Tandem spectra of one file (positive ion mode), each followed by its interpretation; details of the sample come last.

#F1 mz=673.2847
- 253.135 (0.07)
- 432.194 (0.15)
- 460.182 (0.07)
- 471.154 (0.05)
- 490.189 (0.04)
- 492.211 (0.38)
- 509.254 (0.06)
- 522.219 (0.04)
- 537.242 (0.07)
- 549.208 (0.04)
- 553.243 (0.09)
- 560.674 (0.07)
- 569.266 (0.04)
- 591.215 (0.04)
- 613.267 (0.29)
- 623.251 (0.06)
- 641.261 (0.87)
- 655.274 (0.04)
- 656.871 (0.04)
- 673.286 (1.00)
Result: Likely formula C36H40N4O9 ([M+H]+, ion C36H41N4O9+). A better scan would help confirm this. Observed at 3.4 min.
Peak formulas, by exact mass: 253.135 C16H17N2O+; 471.154 C27H23N2O6+; 492.211 C27H30N3O6+; 549.208 C31H33O9+; 569.266 C34H37N2O6+; 613.267 C34H37N4O7+; 623.251 C35H35N4O7+; 641.261 C35H37N4O8+; 655.274 C36H39N4O8+; 673.286 C36H41N4O9+ precursor

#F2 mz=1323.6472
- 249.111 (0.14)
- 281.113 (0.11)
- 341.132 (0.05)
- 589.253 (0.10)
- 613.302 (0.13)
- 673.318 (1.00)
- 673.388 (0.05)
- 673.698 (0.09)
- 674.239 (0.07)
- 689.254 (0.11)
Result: Best ion formula, uncertain: C68H100NaO24+. Much of the strong signal is not assigned to this ion. Observed at 4.3 min.

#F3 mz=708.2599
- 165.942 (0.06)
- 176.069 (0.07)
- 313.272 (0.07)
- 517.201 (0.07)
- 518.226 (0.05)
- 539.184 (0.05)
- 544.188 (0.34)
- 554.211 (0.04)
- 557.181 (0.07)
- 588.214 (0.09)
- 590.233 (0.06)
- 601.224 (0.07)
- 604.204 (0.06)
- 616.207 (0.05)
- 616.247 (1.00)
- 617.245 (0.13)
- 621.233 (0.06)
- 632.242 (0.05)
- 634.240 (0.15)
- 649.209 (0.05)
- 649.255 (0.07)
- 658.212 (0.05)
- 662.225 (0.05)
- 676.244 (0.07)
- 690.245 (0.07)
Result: Tentative formulas, best first: C32H42N3O15+ (score 0.12, explains 96%). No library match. Observed at 4.4 min.

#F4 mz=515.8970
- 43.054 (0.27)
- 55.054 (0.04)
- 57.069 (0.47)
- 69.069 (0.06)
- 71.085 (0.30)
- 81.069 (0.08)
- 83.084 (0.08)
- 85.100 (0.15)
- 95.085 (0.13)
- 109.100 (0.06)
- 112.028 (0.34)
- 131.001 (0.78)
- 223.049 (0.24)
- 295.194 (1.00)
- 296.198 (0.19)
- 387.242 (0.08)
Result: Low-mass fragments fit 95.085 C7H11+, 85.100 C6H13+, 83.084 C6H11+, 81.069 C6H9+, 71.085 C5H11+, 69.069 C5H9+, 57.069 C4H9+, 43.054 C3H7+. No confident formula. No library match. Observed at 4.4 min.

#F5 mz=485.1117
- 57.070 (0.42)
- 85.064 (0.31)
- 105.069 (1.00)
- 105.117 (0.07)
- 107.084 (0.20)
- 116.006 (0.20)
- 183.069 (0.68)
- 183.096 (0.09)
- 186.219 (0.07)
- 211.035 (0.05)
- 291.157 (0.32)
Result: Best ion formula, uncertain: C23H21F3N2NaO3S+. This ion alone may not settle the call. Observed at 4.5 min.
Peak formulas, by exact mass: 57.070 C4H9+; 85.064 C5H9O+; 105.069 C8H9+; 183.069 C7H10F2N2Na+

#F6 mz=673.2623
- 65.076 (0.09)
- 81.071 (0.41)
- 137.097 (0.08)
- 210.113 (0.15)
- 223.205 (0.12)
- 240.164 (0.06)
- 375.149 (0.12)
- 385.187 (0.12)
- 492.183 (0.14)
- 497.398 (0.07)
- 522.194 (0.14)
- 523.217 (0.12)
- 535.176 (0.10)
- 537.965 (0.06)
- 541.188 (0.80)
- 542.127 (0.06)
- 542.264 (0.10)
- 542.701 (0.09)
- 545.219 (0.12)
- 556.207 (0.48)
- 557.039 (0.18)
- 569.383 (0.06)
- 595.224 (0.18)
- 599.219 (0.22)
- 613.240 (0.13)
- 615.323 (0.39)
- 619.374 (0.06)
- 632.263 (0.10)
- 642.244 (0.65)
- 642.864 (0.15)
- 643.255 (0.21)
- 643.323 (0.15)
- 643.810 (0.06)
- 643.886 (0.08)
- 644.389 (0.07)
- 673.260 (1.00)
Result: Mass differences fit C2H4O2 to 613.240. Low-mass fragments fit 137.097 C9H13O+. No confident formula. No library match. Observed at 5.2 min.

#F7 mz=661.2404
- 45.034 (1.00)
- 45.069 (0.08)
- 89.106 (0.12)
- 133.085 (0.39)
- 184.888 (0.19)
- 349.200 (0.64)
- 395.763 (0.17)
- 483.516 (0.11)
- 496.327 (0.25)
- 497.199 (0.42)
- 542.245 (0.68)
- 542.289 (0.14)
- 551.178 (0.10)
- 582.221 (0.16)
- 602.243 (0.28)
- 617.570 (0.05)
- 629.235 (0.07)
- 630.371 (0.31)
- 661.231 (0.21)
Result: Low-mass fragments fit 89.106 C4H13N2+, 45.069 C3H9+, 45.034 C2H5O+. No confident formula. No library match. Observed at 5.5 min.

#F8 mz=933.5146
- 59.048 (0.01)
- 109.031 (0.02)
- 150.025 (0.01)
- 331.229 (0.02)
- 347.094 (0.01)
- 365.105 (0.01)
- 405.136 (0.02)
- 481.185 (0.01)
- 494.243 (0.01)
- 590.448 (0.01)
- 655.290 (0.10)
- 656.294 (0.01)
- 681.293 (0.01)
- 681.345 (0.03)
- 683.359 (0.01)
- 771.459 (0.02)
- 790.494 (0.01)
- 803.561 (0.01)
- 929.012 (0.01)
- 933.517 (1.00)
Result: Mass differences fit C6H10O5 to 771.459. Low-mass fragments fit 59.048 C3H7O+. No confident formula. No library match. Observed at 5.6 min.

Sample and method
Organism: Thapsia garganica
Preparation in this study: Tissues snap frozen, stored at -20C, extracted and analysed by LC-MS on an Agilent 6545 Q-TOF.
Study: Thapsia Chemical Defense
Tags: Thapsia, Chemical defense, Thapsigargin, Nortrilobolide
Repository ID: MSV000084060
